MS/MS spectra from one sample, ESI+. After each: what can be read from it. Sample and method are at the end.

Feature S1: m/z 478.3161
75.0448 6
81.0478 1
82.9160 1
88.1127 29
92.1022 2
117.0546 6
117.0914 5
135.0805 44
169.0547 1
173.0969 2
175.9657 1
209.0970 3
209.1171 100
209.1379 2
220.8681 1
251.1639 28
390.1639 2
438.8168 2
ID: Tentative composition C27H44NO6+. Class: Benzene and substituted derivatives. Retention time: 255 s. CE 30.

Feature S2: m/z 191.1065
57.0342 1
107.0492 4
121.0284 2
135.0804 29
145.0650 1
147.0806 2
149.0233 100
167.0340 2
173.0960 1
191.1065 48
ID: Ion formula C12H15O2+; adduct and structure open. This ion alone may not settle the call. Much of the strong signal is not assigned to this ion. Retention time: 257 s. CE 30.

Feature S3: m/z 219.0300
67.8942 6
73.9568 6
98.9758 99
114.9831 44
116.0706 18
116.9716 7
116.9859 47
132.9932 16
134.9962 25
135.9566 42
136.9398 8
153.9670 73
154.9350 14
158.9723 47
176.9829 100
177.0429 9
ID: Likely inorganic or metal-containing ion. The spectrum may be mixed. Retention time: 256 s. CE 30.

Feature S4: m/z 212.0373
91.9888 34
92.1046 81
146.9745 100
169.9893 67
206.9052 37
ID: Probably not a sample metabolite as such: iron adduct ion, FeC8H14NO2+. A better scan would help confirm this. The spectrum may be mixed. Retention time: 257 s. CE 30.

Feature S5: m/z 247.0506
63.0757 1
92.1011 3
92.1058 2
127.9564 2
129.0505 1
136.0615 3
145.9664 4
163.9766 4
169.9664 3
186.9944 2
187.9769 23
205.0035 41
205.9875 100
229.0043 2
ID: Likely inorganic or metal-containing ion. Retention time: 260 s. CE 30.

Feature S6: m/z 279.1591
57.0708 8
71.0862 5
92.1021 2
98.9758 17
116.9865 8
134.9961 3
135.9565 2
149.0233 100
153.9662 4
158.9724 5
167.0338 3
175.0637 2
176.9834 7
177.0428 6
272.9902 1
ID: [M+H]+ of C16H22O4; best candidate, uncertain: MEHP, CCCCC(CC)COC(=O)c1ccccc1C(=O)O. Class: Benzene and substituted derivatives. Retention time: 259 s. CE 30.
Possible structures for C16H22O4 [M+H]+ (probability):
  MEHP, CCCCC(CC)COC(=O)c1ccccc1C(=O)O (0.55)
  Dibutyl phthalate, CCCCOC(=O)c1ccccc1C(=O)OCCCC (0.08)
  Octyl hydrogen phthalate, CCCCCCCCOC(=O)c1ccccc1C(=O)O (0.06)
  Diisobutyl phthalate, CC(C)COC(=O)c1ccccc1C(=O)OCC(C)C (0.04)
  other (0.27)

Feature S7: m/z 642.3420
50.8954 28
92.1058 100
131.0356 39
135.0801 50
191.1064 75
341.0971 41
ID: Tentative composition C39H48NO7+. Retention time: 257 s. CE 30.

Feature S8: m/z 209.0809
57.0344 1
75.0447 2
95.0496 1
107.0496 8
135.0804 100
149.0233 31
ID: Precursor loses C2H2O3 to 135.0804. C11H13O4+; most likely C11H12O4 as [M+H]+. No structure assigned. The spectrum may be mixed. Retention time: 259 s. CE 30.

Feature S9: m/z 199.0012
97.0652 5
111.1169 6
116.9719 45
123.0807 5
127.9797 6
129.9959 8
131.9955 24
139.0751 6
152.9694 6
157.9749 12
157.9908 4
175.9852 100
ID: Likely inorganic or metal-containing ion. Retention time: 255 s. CE 30.

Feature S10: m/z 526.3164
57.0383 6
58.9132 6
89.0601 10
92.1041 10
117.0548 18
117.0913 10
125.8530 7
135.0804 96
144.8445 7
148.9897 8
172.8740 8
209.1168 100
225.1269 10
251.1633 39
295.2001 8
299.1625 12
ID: Tentative composition C31H44NO6+. This spectrum alone may not be enough to confirm it. Retention time: 260 s. CE 30.

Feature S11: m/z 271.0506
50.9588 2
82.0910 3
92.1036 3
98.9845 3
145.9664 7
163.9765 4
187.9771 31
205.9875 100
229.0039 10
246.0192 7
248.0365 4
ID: Likely inorganic or metal-containing ion. Retention time: 260 s. CE 30.

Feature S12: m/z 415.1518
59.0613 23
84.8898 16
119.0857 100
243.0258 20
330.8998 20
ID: [M+K]+ of C21H28O6, probably Bisphenol A bis(2,3-dihydroxypropyl) ether, CC(C)(c1ccc(OCC(O)CO)cc1)c1ccc(OCC(O)CO)cc1. Class: Benzene and substituted derivatives. This ion alone may not settle the call. Retention time: 258 s. CE 30.

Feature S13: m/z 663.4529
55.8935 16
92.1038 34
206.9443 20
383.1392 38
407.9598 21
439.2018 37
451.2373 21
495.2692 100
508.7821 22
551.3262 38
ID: Ion formula C42H64O4P+; adduct and structure open. A better scan would help confirm this. Retention time: 253 s. CE 30.

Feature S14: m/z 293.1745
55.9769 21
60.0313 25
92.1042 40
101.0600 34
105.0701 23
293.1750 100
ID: Tentative composition C17H25O4+. A better scan would help confirm this. Retention time: 253 s. CE 30.

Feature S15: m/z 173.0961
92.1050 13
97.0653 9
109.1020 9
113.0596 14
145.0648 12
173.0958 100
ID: Precursor loses C2H4 to 145.0648. Tentative composition C12H13O+. A better scan would help confirm this. The spectrum may be mixed. Retention time: 259 s. CE 30.

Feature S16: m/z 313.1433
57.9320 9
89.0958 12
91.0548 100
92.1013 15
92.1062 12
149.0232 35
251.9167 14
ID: Tentatively Benzyl butyl phthalate, CCCCOC(=O)c1ccccc1C(=O)OCc1ccccc1 or a related isomer (C19H20O4, [M+H]+). Class: Benzene and substituted derivatives. The spectrum may be mixed. Retention time: 253 s. CE 30.
Possible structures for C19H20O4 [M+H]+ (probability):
  Benzyl butyl phthalate, CCCCOC(=O)c1ccccc1C(=O)OCc1ccccc1 (0.59)
  other (0.41)

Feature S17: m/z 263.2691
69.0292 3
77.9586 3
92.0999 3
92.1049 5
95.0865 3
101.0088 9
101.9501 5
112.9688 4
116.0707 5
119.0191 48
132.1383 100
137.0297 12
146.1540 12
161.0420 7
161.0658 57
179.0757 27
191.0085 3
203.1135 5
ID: Tentative composition C14H35N2O2+. Much of the strong signal is not assigned to this ion. The spectrum may be mixed. Retention time: 253 s. CE 30.

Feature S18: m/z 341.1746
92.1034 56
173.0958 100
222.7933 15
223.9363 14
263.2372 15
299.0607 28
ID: Tentative composition C21H25O4+. Much of the strong signal is not assigned to this ion. The spectrum may be mixed. Retention time: 252 s. CE 30.

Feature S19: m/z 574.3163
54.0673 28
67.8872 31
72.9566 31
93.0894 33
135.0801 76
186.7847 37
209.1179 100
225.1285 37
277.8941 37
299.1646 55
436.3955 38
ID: [M+NH4]+ of C35H40O6; best candidate, uncertain: CC(C)(c1ccc(OCC(O)COCc2ccccc2)cc1)c1ccc(OCC(O)COCc2ccccc2)cc1. A better scan would help confirm this. Retention time: 257 s. CE 30.
Possible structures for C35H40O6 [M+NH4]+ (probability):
  CC(C)(c1ccc(OCC(O)COCc2ccccc2)cc1)c1ccc(OCC(O)COCc2ccccc2)cc1 (0.66)
  other (0.34)

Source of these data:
Organism: Homo sapiens
MS platform: Thermo Q Exactive Orbitrap
Study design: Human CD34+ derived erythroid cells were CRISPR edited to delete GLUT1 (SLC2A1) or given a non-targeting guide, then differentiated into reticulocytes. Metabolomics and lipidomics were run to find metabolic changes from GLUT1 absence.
Run details: material: cultured CD34+-derived reticulocytes; method: lipidomics, positive mode; extract: MeOH:MeCN:H2O (5:3:2)
Title: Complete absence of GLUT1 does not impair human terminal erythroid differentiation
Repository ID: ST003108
